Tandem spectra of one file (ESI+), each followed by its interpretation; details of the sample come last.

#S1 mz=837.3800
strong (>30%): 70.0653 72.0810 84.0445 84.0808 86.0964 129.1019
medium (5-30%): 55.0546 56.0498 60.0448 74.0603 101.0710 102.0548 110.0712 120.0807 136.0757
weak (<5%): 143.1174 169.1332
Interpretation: By mass alone: 136.0757 C8H10NO+, 129.1019 C6H13N2O+, 120.0807 C8H10N+, 110.0712 C5H8N3+, 102.0548 C4H8NO2+, 101.0710 C4H9N2O+, 86.0964 C5H12N+, 84.0808 C5H10N+, 84.0445 C4H6NO+, 74.0603 C3H8NO+, 72.0810 C4H10N+, 70.0653 C4H8N+, 60.0448 C2H6NO+, 56.0498 C3H6N+, 55.0546 C4H7+. No confident formula. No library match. Retention 4.0 min.

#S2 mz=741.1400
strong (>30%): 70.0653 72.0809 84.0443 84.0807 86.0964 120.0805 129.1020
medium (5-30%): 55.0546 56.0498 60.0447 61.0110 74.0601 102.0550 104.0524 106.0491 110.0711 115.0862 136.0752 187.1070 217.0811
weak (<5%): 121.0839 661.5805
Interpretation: By mass alone: 136.0752 C8H10NO+, 129.1020 C6H13N2O+, 120.0805 C8H10N+, 115.0862 C5H11N2O+, 110.0711 C5H8N3+, 102.0550 C4H8NO2+, 86.0964 C5H12N+, 84.0807 C5H10N+, 84.0443 C4H6NO+, 74.0601 C3H8NO+, 72.0809 C4H10N+, 70.0653 C4H8N+, 60.0447 C2H6NO+, 56.0498 C3H6N+, 55.0546 C4H7+. No confident formula. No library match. Retention 4.2 min.

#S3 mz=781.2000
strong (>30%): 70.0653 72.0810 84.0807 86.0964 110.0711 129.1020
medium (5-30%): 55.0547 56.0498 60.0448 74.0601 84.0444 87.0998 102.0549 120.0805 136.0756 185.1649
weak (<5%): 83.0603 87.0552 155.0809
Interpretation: By mass alone: 136.0756 C8H10NO+, 129.1020 C6H13N2O+, 120.0805 C8H10N+, 110.0711 C5H8N3+, 102.0549 C4H8NO2+, 86.0964 C5H12N+, 84.0807 C5H10N+, 84.0444 C4H6NO+, 74.0601 C3H8NO+, 72.0810 C4H10N+, 70.0653 C4H8N+, 60.0448 C2H6NO+, 56.0498 C3H6N+. No confident formula. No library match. Retention 4.5 min.

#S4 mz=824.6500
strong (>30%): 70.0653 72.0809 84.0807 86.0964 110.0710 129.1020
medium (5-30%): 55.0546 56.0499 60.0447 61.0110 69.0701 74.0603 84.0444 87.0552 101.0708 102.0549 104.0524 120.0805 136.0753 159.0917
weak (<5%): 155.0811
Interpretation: By mass alone: 159.0917 C10H11N2+, 136.0753 C8H10NO+, 129.1020 C6H13N2O+, 120.0805 C8H10N+, 110.0710 C5H8N3+, 102.0549 C4H8NO2+, 101.0708 C4H9N2O+, 87.0552 C3H7N2O+, 86.0964 C5H12N+, 84.0807 C5H10N+, 84.0444 C4H6NO+, 74.0603 C3H8NO+, 72.0809 C4H10N+, 70.0653 C4H8N+, 69.0701 C5H9+, 60.0447 C2H6NO+, 56.0499 C3H6N+, 55.0546 C4H7+. No confident formula. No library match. Retention 4.6 min.

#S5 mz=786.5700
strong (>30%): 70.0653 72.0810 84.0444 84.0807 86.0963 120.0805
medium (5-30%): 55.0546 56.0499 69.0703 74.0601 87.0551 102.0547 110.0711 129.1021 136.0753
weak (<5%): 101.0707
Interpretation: By mass alone: 136.0753 C8H10NO+, 129.1021 C6H13N2O+, 120.0805 C8H10N+, 110.0711 C5H8N3+, 102.0547 C4H8NO2+, 87.0551 C3H7N2O+, 86.0963 C5H12N+, 84.0807 C5H10N+, 84.0444 C4H6NO+, 74.0601 C3H8NO+, 72.0810 C4H10N+, 70.0653 C4H8N+, 56.0499 C3H6N+, 55.0546 C4H7+. No confident formula. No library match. Retention 5.0 min.

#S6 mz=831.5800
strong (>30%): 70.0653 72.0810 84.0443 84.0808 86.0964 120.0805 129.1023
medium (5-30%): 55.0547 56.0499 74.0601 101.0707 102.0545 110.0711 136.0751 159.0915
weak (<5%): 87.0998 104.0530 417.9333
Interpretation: By mass alone: 159.0915 C10H11N2+, 136.0751 C8H10NO+, 129.1023 C6H13N2O+, 120.0805 C8H10N+, 110.0711 C5H8N3+, 102.0545 C4H8NO2+, 101.0707 C4H9N2O+, 86.0964 C5H12N+, 84.0808 C5H10N+, 84.0443 C4H6NO+, 74.0601 C3H8NO+, 72.0810 C4H10N+, 70.0653 C4H8N+, 56.0499 C3H6N+. No confident formula. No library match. Retention 5.1 min.

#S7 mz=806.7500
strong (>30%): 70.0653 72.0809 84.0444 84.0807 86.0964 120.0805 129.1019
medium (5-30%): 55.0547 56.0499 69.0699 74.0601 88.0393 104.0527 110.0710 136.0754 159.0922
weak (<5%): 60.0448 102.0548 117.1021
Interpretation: By mass alone: 136.0754 C8H10NO+, 129.1019 C6H13N2O+, 120.0805 C8H10N+, 110.0710 C5H8N3+, 88.0393 C3H6NO2+, 86.0964 C5H12N+, 84.0807 C5H10N+, 84.0444 C4H6NO+, 74.0601 C3H8NO+, 72.0809 C4H10N+, 70.0653 C4H8N+, 69.0699 C5H9+, 56.0499 C3H6N+, 55.0547 C4H7+. No confident formula. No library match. Retention 5.1 min.

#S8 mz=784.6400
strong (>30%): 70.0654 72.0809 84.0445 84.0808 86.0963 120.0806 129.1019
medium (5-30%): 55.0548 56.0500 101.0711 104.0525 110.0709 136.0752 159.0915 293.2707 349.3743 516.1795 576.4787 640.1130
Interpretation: By mass alone: 159.0915 C10H11N2+, 136.0752 C8H10NO+, 129.1019 C6H13N2O+, 120.0806 C8H10N+, 110.0709 C5H8N3+, 101.0711 C4H9N2O+, 86.0963 C5H12N+, 84.0808 C5H10N+, 84.0445 C4H6NO+, 72.0809 C4H10N+, 70.0654 C4H8N+. No confident formula. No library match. Retention 5.5 min.

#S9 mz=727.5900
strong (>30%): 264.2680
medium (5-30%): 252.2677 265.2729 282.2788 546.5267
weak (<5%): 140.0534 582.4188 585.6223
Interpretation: Likely the lipid HexCer 36:2;O2 (C42H79NO8, [M+H]+). What was isolated is the M+1 isotope of that ion. Retention 10.0 min.

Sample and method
Species: Mus musculus
MS platform: Q Exactive
Preparation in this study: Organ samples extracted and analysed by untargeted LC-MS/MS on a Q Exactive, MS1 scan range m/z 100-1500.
This injection: sex: female
Dataset: ABX 3D Mouse Plates 22-28
